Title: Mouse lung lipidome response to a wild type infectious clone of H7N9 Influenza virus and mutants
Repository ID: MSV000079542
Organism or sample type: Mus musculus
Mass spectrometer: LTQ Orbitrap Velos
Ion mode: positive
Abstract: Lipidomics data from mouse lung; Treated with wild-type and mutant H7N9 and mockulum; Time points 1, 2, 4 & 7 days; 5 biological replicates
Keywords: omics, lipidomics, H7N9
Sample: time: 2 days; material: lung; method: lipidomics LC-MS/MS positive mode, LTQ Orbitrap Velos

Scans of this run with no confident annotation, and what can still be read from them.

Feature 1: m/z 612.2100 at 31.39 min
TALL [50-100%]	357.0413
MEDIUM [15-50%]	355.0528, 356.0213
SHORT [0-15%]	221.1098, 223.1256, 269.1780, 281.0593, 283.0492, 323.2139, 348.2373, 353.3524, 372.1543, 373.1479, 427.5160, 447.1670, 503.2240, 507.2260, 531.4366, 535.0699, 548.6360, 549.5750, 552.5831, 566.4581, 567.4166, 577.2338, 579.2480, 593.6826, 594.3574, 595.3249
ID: Likely siloxane background ion. This scan alone may not settle the call.

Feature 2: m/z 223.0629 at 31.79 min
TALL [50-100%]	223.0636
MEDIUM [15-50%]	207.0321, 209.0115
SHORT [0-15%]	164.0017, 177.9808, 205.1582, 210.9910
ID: Likely siloxane background ion.

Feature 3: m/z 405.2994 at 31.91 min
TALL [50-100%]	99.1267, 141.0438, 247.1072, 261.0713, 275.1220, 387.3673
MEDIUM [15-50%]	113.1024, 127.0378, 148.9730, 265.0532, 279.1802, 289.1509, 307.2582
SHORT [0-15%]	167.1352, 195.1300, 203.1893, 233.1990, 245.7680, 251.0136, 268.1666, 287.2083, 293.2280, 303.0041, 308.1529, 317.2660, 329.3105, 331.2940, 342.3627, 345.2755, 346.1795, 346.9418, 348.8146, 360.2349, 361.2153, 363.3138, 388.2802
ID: Ion formula probably C25H41O4+. This scan alone may not settle the call. Much of the strong signal is not assigned to this ion.

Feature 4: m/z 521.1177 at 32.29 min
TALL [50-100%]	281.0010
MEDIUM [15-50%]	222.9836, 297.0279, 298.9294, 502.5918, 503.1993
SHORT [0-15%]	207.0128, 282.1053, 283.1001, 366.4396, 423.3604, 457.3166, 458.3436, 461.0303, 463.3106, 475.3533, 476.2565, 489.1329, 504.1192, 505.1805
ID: Likely siloxane background ion. This scan alone may not settle the call.

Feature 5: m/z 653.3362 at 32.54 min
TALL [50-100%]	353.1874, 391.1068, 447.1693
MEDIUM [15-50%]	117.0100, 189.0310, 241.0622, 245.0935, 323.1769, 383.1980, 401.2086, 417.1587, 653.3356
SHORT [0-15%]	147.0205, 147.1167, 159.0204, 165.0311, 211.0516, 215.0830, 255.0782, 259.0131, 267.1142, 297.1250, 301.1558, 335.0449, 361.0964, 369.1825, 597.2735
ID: Ion formula probably C34H55O8P2+.
Fragment ions: 147.0205: C5H8O3P+; 165.0311: C5H10O4P+; 189.0310: C7H10O4P+; 211.0516: C10H12O3P+; 215.0830: C10H16O3P+; 241.0622: C11H14O4P+; 245.0935: C11H18O4P+; 259.0131: C6H13O7P2+; 267.1142: C14H20O3P+; 297.1250: C15H22O4P+; 323.1769: C18H28O3P+; 335.0449: C12H17O7P2+; 353.1874: C19H30O4P+; 361.0964: C15H23O6P2+; 369.1825: C19H30O5P+; 383.1980: C20H32O5P+; 391.1068: C16H25O7P2+; 417.1587: C19H31O6P2+; 447.1693: C20H33O7P2+; 653.3356: precursor

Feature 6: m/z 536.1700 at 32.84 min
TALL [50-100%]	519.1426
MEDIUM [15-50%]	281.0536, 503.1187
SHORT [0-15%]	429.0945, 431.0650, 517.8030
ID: Likely siloxane background ion. This scan alone may not settle the call.

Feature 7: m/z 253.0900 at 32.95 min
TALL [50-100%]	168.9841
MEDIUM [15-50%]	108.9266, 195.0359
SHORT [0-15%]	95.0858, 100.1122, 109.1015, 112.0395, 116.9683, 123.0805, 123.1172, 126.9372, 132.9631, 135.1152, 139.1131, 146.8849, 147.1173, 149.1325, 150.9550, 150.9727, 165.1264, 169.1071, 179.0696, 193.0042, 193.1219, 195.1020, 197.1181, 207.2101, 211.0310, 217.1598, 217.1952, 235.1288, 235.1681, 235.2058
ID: Low-mass fragments fit 109.1015 C8H13+, 95.0858 C7H11+. No confident formula. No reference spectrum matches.

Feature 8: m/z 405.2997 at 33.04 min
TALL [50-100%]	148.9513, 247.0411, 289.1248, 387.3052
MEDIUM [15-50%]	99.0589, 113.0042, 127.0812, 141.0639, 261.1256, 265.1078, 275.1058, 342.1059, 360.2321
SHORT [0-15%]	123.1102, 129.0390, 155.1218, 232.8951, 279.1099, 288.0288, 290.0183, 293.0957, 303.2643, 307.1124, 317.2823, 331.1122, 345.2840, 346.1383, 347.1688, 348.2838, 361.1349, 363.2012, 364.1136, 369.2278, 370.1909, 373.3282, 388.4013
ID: Ion formula probably C25H41O4+. This scan alone may not settle the call. Much of the strong signal is not assigned to this ion.
